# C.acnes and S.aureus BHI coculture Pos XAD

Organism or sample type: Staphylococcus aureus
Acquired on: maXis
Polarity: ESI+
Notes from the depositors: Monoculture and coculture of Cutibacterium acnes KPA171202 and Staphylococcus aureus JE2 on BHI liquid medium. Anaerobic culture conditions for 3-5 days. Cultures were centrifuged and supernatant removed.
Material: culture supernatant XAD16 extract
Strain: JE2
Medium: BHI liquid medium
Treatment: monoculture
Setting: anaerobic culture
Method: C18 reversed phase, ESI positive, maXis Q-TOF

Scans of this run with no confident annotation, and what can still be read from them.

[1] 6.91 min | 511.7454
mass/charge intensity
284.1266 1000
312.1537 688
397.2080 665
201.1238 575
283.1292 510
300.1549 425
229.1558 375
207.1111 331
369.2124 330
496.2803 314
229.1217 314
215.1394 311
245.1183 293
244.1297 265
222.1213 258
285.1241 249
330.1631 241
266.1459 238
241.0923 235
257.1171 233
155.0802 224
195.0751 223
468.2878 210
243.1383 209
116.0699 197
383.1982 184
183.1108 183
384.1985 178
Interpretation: Small ions: 116.0699 C5H10NO2+. No confident formula. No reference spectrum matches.

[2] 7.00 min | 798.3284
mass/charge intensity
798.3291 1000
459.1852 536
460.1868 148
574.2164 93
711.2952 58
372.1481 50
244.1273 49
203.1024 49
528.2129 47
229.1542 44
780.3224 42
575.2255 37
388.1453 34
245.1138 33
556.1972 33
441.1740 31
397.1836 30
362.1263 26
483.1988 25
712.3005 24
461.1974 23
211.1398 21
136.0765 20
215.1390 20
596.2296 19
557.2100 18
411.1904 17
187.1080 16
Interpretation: Ion formula probably C35H49N7NaO13+. Another ion of the same compound would help confirm this.

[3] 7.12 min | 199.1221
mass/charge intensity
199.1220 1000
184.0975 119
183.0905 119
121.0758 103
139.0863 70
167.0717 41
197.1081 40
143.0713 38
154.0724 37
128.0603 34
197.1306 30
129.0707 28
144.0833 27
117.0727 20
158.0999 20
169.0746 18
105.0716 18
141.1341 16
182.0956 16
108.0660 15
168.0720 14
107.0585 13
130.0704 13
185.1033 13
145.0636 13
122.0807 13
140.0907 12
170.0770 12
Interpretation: Mass differences fit NH3 to 182.0956, C6H6 to 121.0758. The ion is C13H15N2+. This scan alone may not settle the call.

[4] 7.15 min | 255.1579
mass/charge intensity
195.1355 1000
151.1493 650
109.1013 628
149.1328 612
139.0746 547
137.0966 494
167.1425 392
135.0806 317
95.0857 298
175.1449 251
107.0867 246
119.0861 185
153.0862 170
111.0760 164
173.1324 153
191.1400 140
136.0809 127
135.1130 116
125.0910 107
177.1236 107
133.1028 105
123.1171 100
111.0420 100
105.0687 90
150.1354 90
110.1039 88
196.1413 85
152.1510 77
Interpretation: Mass differences fit C5H8O4 to 123.1171, C6H10O4 to 109.1013. Ion formula probably C14H23O4+. This scan alone may not settle the call.

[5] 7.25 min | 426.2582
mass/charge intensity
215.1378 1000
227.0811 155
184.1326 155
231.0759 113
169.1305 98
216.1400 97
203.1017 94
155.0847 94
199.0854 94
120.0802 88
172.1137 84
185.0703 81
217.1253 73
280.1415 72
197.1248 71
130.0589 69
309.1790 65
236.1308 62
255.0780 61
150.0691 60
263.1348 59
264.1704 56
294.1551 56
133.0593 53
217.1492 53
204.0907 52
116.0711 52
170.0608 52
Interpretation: Ion formula probably C21H36N3O6+. This scan alone may not settle the call.

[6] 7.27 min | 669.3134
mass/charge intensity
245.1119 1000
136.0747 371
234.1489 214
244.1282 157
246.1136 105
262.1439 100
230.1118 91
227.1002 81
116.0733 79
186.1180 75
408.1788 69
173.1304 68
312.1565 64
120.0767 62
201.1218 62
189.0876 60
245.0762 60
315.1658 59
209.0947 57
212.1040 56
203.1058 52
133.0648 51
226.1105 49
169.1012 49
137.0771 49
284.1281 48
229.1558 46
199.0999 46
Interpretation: Ion formula probably C39H45N2O8+. This scan alone may not settle the call.

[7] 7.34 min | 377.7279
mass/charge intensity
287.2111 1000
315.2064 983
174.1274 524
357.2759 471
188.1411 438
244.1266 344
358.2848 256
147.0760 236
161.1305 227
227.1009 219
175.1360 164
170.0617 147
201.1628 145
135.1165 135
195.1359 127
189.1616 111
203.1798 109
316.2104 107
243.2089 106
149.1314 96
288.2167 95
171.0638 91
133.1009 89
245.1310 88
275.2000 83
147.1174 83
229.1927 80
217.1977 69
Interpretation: Small ions: 174.1274 C12H16N+, 147.0760 C5H11N2O3+, 135.1165 C10H15+. No confident formula. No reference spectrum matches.

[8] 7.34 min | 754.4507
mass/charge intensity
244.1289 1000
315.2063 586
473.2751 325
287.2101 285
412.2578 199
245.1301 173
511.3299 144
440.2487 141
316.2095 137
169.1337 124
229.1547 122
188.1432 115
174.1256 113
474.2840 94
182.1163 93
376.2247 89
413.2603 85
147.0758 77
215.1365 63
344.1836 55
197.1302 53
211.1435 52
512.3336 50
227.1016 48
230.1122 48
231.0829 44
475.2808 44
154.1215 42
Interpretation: Small ions: 169.1337 C9H17N2O+, 147.0758 C5H11N2O3+. No confident formula. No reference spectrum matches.
